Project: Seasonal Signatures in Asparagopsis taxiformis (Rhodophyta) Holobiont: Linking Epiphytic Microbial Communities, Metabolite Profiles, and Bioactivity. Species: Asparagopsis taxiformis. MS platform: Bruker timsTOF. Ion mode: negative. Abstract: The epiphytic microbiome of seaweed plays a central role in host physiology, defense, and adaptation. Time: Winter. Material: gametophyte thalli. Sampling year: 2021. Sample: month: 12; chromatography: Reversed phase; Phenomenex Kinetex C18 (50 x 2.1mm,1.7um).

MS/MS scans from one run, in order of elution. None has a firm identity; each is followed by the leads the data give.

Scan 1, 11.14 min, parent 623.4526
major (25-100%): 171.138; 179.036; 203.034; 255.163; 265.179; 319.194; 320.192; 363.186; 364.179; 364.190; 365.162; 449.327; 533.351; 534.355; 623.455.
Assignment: Ion formula probably C36H63O8-. This scan alone may not settle the call.

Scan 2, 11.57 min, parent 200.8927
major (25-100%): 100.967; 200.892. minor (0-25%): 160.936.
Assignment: Likely inorganic or metal-containing ion. This scan alone may not settle the call.

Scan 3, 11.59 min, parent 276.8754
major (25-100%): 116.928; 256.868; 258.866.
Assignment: Likely inorganic or metal-containing ion.

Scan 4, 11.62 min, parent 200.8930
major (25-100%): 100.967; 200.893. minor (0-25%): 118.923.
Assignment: Likely inorganic or metal-containing ion. This scan alone may not settle the call.

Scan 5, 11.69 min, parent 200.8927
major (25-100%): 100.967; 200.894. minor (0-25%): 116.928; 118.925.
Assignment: Likely inorganic or metal-containing ion. This scan alone may not settle the call.

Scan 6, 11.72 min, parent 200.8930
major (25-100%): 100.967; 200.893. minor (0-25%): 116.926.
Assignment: Likely inorganic or metal-containing ion. This scan alone may not settle the call.

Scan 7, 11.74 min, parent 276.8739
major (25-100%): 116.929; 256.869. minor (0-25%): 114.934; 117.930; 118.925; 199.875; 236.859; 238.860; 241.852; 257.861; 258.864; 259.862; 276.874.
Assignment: Likely inorganic or metal-containing ion.

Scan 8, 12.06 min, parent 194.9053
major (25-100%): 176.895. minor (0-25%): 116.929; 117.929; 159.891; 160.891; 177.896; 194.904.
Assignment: Likely inorganic or metal-containing ion.

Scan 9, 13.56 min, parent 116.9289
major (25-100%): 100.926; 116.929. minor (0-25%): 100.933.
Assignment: Likely inorganic or metal-containing ion. This scan alone may not settle the call.

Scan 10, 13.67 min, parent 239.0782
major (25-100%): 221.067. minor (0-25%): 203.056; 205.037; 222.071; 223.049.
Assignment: C8H15O8-; most likely C8H16O8 as [M-H]-. No structure assigned. This scan alone may not settle the call.
Assigned peaks: 203.056 = C8H11O6- (2 H2O lost); 221.067 = C8H13O7- (H2O lost)
Structure candidates for C8H16O8 [M-H]-, most likely first: 3,4,5,6,7,8-hexahydroxyoctanoic acid, O=C(O)CC(O)C(O)C(O)C(O)C(O)CO 0.05; cyclooctane-1,2,3,4,5,6,7,8-octol, OC1C(O)C(O)C(O)C(O)C(O)C(O)C1O 0.05; 2,4,5,6,7,8-hexahydroxyoctanoic acid, O=C(O)C(O)CC(O)C(O)C(O)C(O)CO (in silico) 0.03; something else 0.87

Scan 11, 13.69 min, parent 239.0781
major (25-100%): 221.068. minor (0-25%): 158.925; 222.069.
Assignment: C8H15O8-; most likely C8H16O8 as [M-H]-. No structure assigned. This scan alone may not settle the call.
Assigned peaks: 221.068 = C8H13O7- (H2O lost)

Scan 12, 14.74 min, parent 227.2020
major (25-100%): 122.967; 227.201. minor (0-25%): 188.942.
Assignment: Ion formula probably C14H27O2-.

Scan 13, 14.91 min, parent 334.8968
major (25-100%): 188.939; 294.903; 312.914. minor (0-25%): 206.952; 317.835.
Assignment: Likely inorganic or metal-containing ion.

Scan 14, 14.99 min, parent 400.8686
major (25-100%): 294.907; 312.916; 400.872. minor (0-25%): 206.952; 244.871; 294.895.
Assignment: Likely inorganic or metal-containing ion.
